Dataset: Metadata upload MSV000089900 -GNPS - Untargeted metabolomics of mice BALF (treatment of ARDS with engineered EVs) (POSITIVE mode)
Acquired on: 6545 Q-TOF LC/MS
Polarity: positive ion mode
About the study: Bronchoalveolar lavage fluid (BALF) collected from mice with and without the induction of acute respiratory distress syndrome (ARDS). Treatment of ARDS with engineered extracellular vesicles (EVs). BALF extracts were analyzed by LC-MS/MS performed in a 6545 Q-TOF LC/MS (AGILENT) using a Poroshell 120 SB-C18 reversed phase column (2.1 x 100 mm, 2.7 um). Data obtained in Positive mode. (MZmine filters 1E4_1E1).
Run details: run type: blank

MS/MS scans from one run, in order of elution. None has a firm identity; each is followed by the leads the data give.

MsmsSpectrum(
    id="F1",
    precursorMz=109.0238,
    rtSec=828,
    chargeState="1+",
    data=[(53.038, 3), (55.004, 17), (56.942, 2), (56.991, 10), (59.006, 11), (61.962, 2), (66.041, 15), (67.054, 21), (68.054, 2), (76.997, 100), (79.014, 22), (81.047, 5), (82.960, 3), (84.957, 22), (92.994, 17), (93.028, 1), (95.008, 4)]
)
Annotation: Neutral losses: CH2O to 79.014, CH4O to 76.997.

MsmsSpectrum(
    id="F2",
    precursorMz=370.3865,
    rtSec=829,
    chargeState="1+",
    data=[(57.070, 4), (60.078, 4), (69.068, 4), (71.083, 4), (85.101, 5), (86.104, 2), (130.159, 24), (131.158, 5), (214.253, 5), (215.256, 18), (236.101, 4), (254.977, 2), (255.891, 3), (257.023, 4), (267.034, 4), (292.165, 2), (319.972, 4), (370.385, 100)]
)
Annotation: No annotation.

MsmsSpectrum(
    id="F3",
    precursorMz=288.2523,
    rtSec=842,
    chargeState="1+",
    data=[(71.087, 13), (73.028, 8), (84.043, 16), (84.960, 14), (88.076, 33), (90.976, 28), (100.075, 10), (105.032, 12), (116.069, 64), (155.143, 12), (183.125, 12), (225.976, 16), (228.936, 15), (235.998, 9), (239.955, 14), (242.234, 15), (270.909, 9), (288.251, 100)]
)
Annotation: Ion formula probably C16H34NO3+.

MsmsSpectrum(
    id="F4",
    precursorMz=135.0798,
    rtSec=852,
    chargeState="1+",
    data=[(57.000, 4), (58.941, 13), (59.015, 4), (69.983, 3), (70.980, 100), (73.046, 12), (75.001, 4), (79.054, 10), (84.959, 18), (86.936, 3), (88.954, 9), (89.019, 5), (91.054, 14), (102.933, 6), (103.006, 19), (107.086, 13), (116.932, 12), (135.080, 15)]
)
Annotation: Ion formula probably C9H11O+. Some main peaks are unassigned, so the spectrum may be mixed.

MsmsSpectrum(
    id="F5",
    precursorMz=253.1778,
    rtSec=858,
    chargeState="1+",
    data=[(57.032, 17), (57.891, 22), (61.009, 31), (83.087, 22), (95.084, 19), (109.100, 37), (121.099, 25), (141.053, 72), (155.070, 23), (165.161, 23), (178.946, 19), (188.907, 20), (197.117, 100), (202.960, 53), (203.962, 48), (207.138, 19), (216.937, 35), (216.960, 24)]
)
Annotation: No confident match or formula.

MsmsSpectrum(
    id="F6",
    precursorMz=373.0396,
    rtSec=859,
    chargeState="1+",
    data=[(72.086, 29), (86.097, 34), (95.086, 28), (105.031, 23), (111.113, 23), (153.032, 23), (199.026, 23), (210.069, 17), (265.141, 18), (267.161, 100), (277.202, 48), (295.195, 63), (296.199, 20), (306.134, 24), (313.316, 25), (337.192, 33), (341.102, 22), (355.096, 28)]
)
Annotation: Not annotated.

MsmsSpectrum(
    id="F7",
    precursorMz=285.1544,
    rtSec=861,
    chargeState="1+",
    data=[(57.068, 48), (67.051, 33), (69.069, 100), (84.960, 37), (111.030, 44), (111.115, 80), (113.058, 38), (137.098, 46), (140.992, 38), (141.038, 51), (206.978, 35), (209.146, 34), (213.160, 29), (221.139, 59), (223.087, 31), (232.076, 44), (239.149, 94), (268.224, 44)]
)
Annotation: Candidate ion formulas, none certain: C11H25O8+ 0.41. Neutral losses: CH2O2 to 239.149, CH2O2 + H2O to 221.139.

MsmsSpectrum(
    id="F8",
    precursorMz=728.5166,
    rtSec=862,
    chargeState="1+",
    data=[(60.082, 4, "C3H10N+"), (72.081, 12, "C4H10N+"), (86.097, 18, "C5H12N+"), (146.980, 64, "C2H5NaO4P+"), (147.084, 4), (184.069, 13), (211.208, 11, "C14H27O+"), (316.056, 4), (327.047, 9), (523.471, 5), (524.477, 10), (545.450, 51), (545.504, 4, "C33H70O3P+"), (546.456, 5), (648.943, 6), (669.440, 76, "C35H67NaO8P+ (loss of C3H9N)"), (701.676, 8), (728.515, 100, "precursor")]
)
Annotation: C38H76NNaO8P+; most likely C38H76NO8P as [M+Na]+. No structure assigned.

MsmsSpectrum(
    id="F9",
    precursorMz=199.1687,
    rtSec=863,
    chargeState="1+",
    data=[(55.053, 10, "C4H7+"), (69.069, 100, "C5H9+"), (71.049, 11, "C4H7O+"), (81.069, 8, "C6H9+"), (82.979, 11), (83.084, 19, "C6H11+"), (84.961, 41), (97.102, 9, "C7H13+"), (111.116, 9, "C8H15+ (loss of C4H8O2)"), (123.114, 5), (134.942, 5), (135.022, 9), (137.032, 12), (138.926, 4), (138.950, 4), (150.960, 6), (151.002, 4), (180.965, 4)]
)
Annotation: Ion formula probably C12H23O2+.
Ranked candidates for C12H22O2 [M+H]+: Citronellyloxyacetaldehyde, CC(C)=CCCC(C)CCOCC=O, p=0.09 | Citronellyl acetate, CC(=O)OCCC(C)CCC=C(C)C, p=0.05 | 5-Dodecanolide, CCCCCCCC1CCCC(=O)O1, p=0.05 | not listed, p=0.81

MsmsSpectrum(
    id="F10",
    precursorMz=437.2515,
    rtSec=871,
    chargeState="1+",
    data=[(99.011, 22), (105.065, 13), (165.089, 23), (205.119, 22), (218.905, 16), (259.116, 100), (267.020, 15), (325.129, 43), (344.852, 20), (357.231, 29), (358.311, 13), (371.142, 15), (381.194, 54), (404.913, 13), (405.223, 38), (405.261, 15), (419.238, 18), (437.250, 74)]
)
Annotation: Neutral losses: H2O to 419.238, CH4O to 405.223.

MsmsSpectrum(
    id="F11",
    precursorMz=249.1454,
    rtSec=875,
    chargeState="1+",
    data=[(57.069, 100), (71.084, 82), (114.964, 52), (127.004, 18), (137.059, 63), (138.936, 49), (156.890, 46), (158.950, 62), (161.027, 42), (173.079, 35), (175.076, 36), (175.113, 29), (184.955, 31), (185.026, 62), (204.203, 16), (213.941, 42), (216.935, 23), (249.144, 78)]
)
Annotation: Unassigned.

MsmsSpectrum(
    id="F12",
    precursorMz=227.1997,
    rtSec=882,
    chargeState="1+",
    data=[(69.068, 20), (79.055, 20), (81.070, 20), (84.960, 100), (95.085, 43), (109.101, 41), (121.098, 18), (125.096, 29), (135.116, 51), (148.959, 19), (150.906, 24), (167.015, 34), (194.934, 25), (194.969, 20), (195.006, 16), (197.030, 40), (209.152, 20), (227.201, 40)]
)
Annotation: Ion formula probably C14H27O2+. This ion alone may not settle the call. Some main peaks are unassigned, so the spectrum may be mixed.

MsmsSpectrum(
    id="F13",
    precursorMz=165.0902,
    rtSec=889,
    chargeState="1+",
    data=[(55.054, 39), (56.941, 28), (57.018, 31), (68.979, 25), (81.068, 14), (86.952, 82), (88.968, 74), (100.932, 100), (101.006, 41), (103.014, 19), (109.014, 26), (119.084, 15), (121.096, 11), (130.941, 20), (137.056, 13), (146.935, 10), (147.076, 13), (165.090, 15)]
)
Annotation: Neutral losses: CH2O2 to 119.084.

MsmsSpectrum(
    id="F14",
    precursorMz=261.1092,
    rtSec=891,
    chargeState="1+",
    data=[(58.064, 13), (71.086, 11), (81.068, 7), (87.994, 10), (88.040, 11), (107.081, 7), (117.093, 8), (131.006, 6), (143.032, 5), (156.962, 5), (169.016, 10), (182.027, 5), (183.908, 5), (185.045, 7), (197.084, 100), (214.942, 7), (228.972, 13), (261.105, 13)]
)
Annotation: Not annotated.

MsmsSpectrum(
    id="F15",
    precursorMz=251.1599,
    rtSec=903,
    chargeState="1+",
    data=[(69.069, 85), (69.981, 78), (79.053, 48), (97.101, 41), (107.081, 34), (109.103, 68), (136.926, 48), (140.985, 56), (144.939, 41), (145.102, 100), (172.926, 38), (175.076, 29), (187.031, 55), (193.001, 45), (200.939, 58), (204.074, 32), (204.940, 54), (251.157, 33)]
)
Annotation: No annotation.
